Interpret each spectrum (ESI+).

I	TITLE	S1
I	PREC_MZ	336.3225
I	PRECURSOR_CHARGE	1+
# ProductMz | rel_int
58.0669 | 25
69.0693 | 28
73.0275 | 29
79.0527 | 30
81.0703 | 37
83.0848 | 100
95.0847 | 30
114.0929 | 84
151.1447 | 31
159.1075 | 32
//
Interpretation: Fragments with one fitting formula: 83.0848 C6H11+, 81.0703 C6H9+, 73.0275 C3H5O2+, 69.0693 C5H9+. No confident formula. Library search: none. It comes off at 271 s.

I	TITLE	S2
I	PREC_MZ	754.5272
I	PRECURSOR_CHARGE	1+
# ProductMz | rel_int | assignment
81.0698 | 10 | C6H9+
89.0566 | 11 | 
120.9658 | 56 | 
164.0074 | 100 | C2H8NNaO4P+
191.1792 | 10 | C14H23+
455.2650 | 14 | 
591.5257 | 28 | 
591.5440 | 17 | C35H76O4P+
592.5345 | 11 | 
614.5251 | 15 | 
//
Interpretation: Likely the lipid PE 35:1 (C40H78NO8P, [M+Na]+). This ion alone may not settle the call. Confidence 0.82. It comes off at 273 s.

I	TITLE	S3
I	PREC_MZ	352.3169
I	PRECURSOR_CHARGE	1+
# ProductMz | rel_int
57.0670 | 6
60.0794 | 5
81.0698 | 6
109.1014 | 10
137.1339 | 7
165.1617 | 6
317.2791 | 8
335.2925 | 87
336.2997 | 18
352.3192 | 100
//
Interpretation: Precursor loses NH3 to 335.2925. Candidate ion formulas, none certain: C22H42NO2+ 0.78. Top candidate: [M+H]+ of C22H41NO2. Assuming C22H42NO2+: peaks explained: 335.2925 C22H39O2+, 137.1339 C10H17+, 109.1014 C8H13+, 81.0698 C6H9+, 60.0794 C3H10N+. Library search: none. It comes off at 277 s.

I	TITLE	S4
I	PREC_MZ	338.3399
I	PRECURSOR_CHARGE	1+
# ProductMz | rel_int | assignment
71.0860 | 6 | C5H11+
81.0706 | 12 | C6H9+
97.0648 | 8 | C6H9O+
97.0993 | 8 | 
100.0750 | 12 | C5H10NO+
167.1412 | 7 | C11H19O+
303.3016 | 15 | C22H39+ loss of H2O + NH3
304.3068 | 5 | 
321.3145 | 10 | C22H41O+ loss of NH3
338.3405 | 100 | C22H44NO+ precursor
//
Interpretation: Likely the lipid FA 22:1 amide (C22H43NO, [M+H]+). Confidence 0.75. It comes off at 302 s.

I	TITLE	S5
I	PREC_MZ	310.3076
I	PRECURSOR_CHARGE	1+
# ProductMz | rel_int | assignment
55.0166 | 18 | C3H3O+
55.0532 | 100 | C4H7+
57.0717 | 37 | 
67.0523 | 20 | 
69.0704 | 23 | C5H9+
74.0964 | 17 | C4H12N+
81.0702 | 18 | C6H9+
83.0676 | 13 | 
95.0881 | 19 | 
115.0546 | 15 | 
//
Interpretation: Tentative composition C20H40NO+. Confidence 0.57. It comes off at 303 s.

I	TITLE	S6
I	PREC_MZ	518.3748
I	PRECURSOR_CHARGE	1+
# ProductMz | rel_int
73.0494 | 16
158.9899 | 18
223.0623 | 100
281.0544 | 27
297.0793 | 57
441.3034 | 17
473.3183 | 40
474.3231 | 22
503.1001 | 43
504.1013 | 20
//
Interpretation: Precursor loses C2H7N to 473.3183. No confident formula. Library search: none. It comes off at 308 s.

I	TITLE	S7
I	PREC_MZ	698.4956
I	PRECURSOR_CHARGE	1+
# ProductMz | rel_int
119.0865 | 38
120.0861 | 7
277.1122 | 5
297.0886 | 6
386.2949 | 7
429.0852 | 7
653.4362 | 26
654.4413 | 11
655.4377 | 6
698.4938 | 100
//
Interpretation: Precursor loses C2H7N to 653.4362. Candidate ion formulas, none certain: C42H68NO7+ 0.23. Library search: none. It comes off at 317 s.

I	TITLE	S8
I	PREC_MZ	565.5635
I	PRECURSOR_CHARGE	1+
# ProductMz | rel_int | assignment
281.2939 | 64 | C18H37N2+
282.2778 | 79 | C18H36NO+
299.3048 | 84 | C18H39N2O+
300.3055 | 21 | 
309.3264 | 67 | C20H41N2+
310.3123 | 75 | C20H40NO+
311.3109 | 14 | 
327.3359 | 100 | C20H43N2O+
328.3401 | 37 | 
565.5656 | 96 | C36H73N2O2+ precursor
//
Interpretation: Likely N-[2-(hexadecanoylamino)ethyl]octadecanamide, CCCCCCCCCCCCCCCCCC(=O)NCCNC(=O)CCCCCCCCCCCCCCC or a close isomer (C36H72N2O2, [M+H]+). Confidence 0.71. It comes off at 321 s.
Structure candidates for C36H72N2O2 [M+H]+, most likely first: N-[2-(hexadecanoylamino)ethyl]octadecanamide, CCCCCCCCCCCCCCCCCC(=O)NCCNC(=O)CCCCCCCCCCCCCCC, p=0.71; not listed, p=0.29

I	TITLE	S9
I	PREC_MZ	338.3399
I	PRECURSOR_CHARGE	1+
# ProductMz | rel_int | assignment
81.0671 | 6 | 
83.0842 | 6 | C6H11+
95.0838 | 9 | C7H11+
97.0990 | 8 | 
109.1008 | 8 | C8H13+
114.0886 | 7 | 
170.1527 | 6 | C10H20NO+
303.3009 | 7 | 
321.3126 | 28 | C22H41O+ loss of NH3
338.3433 | 100 | C22H44NO+ precursor
//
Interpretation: Likely the lipid FA 22:1 amide (C22H43NO, [M+H]+). Confidence 0.75. It comes off at 322 s.

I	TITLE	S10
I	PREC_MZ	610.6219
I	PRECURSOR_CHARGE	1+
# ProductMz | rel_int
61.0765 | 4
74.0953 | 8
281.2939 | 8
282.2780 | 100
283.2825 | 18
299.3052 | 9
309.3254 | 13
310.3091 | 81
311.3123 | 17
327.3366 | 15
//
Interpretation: Fragments with one fitting formula: 74.0953 C4H12N+. Candidate ion formulas, none certain: C38H80N3O2+ 0.27. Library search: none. It comes off at 327 s.

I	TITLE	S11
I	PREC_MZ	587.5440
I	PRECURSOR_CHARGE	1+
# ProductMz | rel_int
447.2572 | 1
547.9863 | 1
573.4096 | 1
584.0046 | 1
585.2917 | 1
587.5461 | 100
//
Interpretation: The ion is C36H72N2NaO2+. This ion alone may not settle the call. It comes off at 330 s.

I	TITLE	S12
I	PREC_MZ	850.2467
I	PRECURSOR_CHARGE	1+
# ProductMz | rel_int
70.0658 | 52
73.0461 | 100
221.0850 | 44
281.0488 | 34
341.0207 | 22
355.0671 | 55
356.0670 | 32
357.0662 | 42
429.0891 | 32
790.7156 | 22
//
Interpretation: Fragments with one fitting formula: 70.0658 C4H8N+. No confident formula. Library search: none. It comes off at 336 s.

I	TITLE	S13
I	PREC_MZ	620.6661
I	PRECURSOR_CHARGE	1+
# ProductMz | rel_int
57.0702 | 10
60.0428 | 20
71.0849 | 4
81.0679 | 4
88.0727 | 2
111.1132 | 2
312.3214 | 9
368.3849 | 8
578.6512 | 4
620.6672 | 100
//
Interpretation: Fragments with one fitting formula: 71.0849 C5H11+, 60.0428 C2H6NO+, 57.0702 C4H9+. No confident formula. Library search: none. It comes off at 342 s.

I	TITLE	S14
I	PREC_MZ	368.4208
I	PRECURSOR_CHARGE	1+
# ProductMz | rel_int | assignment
57.0696 | 23 | C4H9+
58.0657 | 11 | C3H8N+
60.0803 | 100 | C3H10N+
73.0464 | 43 | 
74.0472 | 6 | 
85.1004 | 6 | C6H13+
91.0547 | 6 | 
250.9655 | 9 | 
281.0444 | 6 | 
368.4236 | 20 | C25H54N+ precursor
//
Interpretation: [M]+ of C25H54N; a weak lead is docosyl(trimethyl)azanium, CCCCCCCCCCCCCCCCCCCCCC[N+](C)(C)C or something close to it. Confidence 0.65. It comes off at 359 s.
Structure candidates for C25H54N [M]+, most likely first: docosyl(trimethyl)azanium, CCCCCCCCCCCCCCCCCCCCCC[N+](C)(C)C, p=0.65; not listed, p=0.35

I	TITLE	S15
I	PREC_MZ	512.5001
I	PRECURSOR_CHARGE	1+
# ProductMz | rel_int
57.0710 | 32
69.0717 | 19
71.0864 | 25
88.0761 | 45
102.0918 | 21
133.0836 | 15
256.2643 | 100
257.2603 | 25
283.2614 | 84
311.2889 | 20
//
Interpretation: Candidate ion formulas, none certain: C32H66NO3+ 0.67. Assuming C32H66NO3+: fragment formulas: 283.2614 C18H35O2+, 256.2643 C16H34NO+, 102.0918 C5H12NO+, 88.0761 C4H10NO+, 71.0864 C5H11+, 57.0710 C4H9+. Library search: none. It comes off at 368 s.

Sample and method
MS platform: 6545 Quadrupole Time-of-Flight (Agilent)
Preparation in this study: Fungi grown on solid agar plates, extracted with EtOAc, analysed by LC-MS on an Agilent 6545 Q-TOF in positive mode.
Study design: Comparative GNPS molecular networking of extracts from many co-isolated fish gut-derived fungi guided discovery of scopularide lipodepsipeptides. This dataset includes extracts of Scopulariopsis sp. CMB-F115 and medium blanks.
Run type: medium control
Title: CMB-F115 Scopulariopsis Lipodepsipeptides
Repository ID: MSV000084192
